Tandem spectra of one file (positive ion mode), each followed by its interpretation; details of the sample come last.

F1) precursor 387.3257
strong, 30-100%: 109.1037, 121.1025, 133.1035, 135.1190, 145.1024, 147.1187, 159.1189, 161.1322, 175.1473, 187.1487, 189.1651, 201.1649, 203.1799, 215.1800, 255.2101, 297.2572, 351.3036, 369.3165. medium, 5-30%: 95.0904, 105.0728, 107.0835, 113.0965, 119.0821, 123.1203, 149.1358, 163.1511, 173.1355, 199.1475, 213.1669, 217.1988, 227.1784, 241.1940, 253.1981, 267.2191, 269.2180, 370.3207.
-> Tentative composition C26H43O2+. Class: Steroids and steroid derivatives. It comes off at 392 s.
Ranked candidates: 0.10 CC(=O)CCCC(C)C1CCC2C3CC=C4CC(O)CCC4(C)C3CCC12C as [M+H]+ | 0.05 CCC(=O)CCC(C)C1CCC2C3CC=C4CC(O)CCC4(C)C3CCC12C as [M+H]+ | 0.03 CC(COCC(C)(C)O)C1CCC2C3CC=C4CC(O)CCC4(C)C3CCC12C as [M+H-H2O]+ | 0.03 CC(C=CCCCO)C1CCC2C3CC=C4CC(O)CCC4(C)C3CCC12C as [M+H]+ | 0.79 none of these
Annotated peaks: m/z 369.3165 C26H41O+ (H2O lost) | m/z 351.3036 C26H39+ (2 H2O lost) | m/z 297.2572 C22H33+ (C4H10O2 lost) | m/z 255.2101 C19H27+ | m/z 241.1940 C18H25+ | m/z 227.1784 C17H23+ | m/z 215.1800 C16H23+ | m/z 203.1799 C15H23+ | m/z 201.1649 C15H21+ | m/z 199.1475 C15H19+ | m/z 189.1651 C14H21+ | m/z 187.1487 C14H19+ | m/z 175.1473 C13H19+ | m/z 161.1322 C12H17+ | m/z 145.1024 C11H13+ | m/z 121.1025 C9H13+ | m/z 113.0965 C7H13O+

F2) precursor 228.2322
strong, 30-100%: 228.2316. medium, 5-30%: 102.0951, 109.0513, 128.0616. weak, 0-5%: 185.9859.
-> Tentative composition C14H30NO+. A better scan would help confirm this. It comes off at 384 s.

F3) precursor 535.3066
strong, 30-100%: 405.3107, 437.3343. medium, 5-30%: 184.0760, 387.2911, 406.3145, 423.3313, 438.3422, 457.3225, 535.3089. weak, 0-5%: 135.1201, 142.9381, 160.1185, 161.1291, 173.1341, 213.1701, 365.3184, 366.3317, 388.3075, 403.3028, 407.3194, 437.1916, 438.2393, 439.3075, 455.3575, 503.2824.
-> Tentative composition C26H48O9P+. This ion alone may not settle the call. Much of the strong signal is not assigned to this ion. It comes off at 400 s.

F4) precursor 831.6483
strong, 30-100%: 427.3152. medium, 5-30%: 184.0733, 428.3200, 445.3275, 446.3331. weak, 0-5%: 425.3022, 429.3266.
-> Tentative composition C52H88NaO6+. It comes off at 407 s.
Annotated peaks: m/z 427.3152 C26H44NaO3+

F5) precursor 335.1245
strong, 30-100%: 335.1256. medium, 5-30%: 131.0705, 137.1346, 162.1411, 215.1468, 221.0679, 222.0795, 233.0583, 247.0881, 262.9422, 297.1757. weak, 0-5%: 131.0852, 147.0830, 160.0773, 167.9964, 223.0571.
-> Tentative composition C19H20NaO4+. This ion alone may not settle the call. It comes off at 379 s.

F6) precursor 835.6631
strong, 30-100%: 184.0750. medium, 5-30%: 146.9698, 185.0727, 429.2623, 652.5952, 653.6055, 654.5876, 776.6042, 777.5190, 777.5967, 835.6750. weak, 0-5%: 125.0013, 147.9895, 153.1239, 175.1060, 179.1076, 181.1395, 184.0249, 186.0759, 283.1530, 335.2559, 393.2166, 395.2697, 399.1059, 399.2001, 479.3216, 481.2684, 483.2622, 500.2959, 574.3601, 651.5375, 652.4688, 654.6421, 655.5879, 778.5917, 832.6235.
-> C49H92N2O6P+; most likely C49H91N2O6P as [M+H]+. No structure assigned. Class: Sphingolipids. It comes off at 440 s.
Annotated peaks: m/z 835.6750 C49H92N2O6P+ precursor | m/z 777.5967 C45H82N2O6P+ (C4H10 lost) | m/z 184.0750 C12H10NO+

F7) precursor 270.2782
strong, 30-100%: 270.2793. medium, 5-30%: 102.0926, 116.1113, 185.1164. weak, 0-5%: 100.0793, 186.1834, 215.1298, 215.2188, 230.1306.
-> C17H36NO+; most likely C17H35NO as [M+H]+. No structure assigned. It comes off at 435 s.

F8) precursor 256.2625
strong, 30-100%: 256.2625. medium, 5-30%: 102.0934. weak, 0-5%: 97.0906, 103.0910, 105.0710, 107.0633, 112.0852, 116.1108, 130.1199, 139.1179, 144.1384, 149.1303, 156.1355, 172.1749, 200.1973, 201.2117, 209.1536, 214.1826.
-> Tentative composition C16H34NO+. It comes off at 423 s.

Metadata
Source given for the study: animalia
Instrument: maXis
Preparation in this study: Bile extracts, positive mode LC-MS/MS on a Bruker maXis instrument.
Material: bile
Method: positive mode LC-MS/MS, maXis
Project: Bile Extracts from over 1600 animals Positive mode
